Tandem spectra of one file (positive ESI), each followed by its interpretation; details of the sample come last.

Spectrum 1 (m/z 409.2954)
93.0699 / 6 = C7H9+; 98.9777 / 7
119.0823 / 11; 129.0892 / 6
145.1028 / 13; 149.1303 / 9
159.1204 / 21; 161.1310 / 15
163.0729 / 8; 180.1575 / 7
195.1376 / 11 = C12H19O2+; 201.1702 / 6
307.0154 / 7; 338.2517 / 8
355.2617 / 100 = C24H35O2+; 356.2665 / 14
373.2763 / 43 = C24H37O3+; 374.2720 / 11
375.2802 / 7; 378.0034 / 6
391.1887 / 9; 399.1483 / 8
Assignment: [M+H]+ of C24H40O5; a weak lead is Muricholic acid, CC(CCC(=O)O)C1CCC2C3C(O)C(O)C4CC(O)CCC4(C)C3CCC12C or something close to it. Class: Steroids and steroid derivatives. Estimated probability 0.56. Eluted at 266 s.
Possible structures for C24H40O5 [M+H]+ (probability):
- Muricholic acid, CC(CCC(=O)O)C1CCC2C3C(O)C(O)C4CC(O)CCC4(C)C3CCC12C, p=0.36
- CC(CCC(=O)O)C1CCC2C3CCC4CC(O)(O)C(O)CC4(C)C3CCC12C, p=0.03
- something else, p=0.61

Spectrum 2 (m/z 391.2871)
119.0746 / 7; 121.0988 / 8
133.1018 / 9 = C10H13+; 147.1191 / 13
149.1300 / 7; 161.1348 / 17
161.2037 / 7; 180.0997 / 8
207.1375 / 7 = C13H19O2+; 213.1646 / 12 = C16H21+
213.9600 / 8; 231.1745 / 8 = C16H23O+
247.1810 / 10; 261.1859 / 11 = C17H25O2+
319.2471 / 8; 355.2653 / 100 = C24H35O2+
356.2660 / 27; 357.2710 / 9
373.2783 / 54; 374.2284 / 8
374.2824 / 7; 391.2843 / 11 = C24H39O4+ precursor
Assignment: Tentative composition C24H39O4+. Class: Steroids and steroid derivatives. Estimated probability 0.87. Eluted at 270 s.

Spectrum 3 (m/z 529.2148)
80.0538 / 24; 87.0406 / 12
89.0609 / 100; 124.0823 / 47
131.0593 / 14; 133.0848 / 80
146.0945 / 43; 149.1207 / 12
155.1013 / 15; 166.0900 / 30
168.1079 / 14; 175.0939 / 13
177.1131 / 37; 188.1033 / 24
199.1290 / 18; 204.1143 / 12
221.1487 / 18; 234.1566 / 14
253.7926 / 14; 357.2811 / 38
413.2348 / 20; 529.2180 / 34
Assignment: Small ions: 89.0609 C4H9O2+. Formula: undetermined. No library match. Eluted at 264 s.

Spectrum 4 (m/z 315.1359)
120.0797 / 23 = C8H10N+; 124.0754 / 11 = C7H10NO+
149.0584 / 36; 152.0397 / 8
160.0384 / 8 = C9H6NO2+; 162.0876 / 7
166.0883 / 7; 180.1015 / 100 = C10H14NO2+
181.1093 / 25; 196.0628 / 17
222.0451 / 14; 240.0529 / 44
243.0785 / 7 = C13H11N2O3+; 244.0475 / 16
255.0747 / 11 = C14H11N2O3+; 258.0713 / 11
277.2203 / 9; 283.0352 / 8
290.9801 / 7; 301.1522 / 41
303.1614 / 8; 304.1738 / 10
Assignment: Tentative composition C17H19N2O4+. This scan alone may not settle the call. Estimated probability 0.72. Eluted at 277 s.

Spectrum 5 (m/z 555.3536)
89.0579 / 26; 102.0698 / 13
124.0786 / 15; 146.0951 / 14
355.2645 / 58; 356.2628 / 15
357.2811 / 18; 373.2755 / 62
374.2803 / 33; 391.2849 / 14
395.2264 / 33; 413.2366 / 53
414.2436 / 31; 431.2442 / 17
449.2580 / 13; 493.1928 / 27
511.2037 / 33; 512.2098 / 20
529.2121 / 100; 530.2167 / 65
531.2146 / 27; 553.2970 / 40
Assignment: Tentative composition C30H51O9+. This scan alone may not settle the call. Much of the strong signal is not assigned to this ion. Eluted at 269 s.

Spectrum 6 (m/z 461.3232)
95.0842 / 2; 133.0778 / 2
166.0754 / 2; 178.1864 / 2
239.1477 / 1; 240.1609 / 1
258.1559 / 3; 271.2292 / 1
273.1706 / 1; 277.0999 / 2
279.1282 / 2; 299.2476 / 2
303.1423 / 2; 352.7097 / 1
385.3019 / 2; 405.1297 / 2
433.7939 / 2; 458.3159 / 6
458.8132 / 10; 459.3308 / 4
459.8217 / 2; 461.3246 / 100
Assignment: Tentative composition C28H45O5+. This scan alone may not settle the call. Eluted at 266 s.

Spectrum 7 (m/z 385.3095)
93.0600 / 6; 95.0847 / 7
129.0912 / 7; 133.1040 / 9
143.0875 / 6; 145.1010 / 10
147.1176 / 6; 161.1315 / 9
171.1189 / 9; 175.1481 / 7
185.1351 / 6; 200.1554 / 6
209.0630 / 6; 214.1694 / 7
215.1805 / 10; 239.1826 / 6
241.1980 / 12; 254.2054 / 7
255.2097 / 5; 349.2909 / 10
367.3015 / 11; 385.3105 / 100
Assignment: Tentative composition C26H41O2+. Eluted at 266 s.

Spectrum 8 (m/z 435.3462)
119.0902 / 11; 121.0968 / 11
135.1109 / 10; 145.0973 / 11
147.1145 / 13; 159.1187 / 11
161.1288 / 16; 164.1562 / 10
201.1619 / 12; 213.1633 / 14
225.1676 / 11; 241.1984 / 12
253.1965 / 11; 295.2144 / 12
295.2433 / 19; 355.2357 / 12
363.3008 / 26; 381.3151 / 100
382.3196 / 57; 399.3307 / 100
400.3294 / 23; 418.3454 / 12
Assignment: Ion formula C27H47O4+; adduct and structure open. Eluted at 275 s.

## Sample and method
Source: Homo sapiens
Acquired on: impact
Sample: extract: ethanol-water (9:1); method: C18 reverse phase, ESI positive, Maxis Impact HD; material: feces; time: day 0; clinical group: healthy
Title: Malawi Legume Study
Keywords: Stool, metabolomics
Accession: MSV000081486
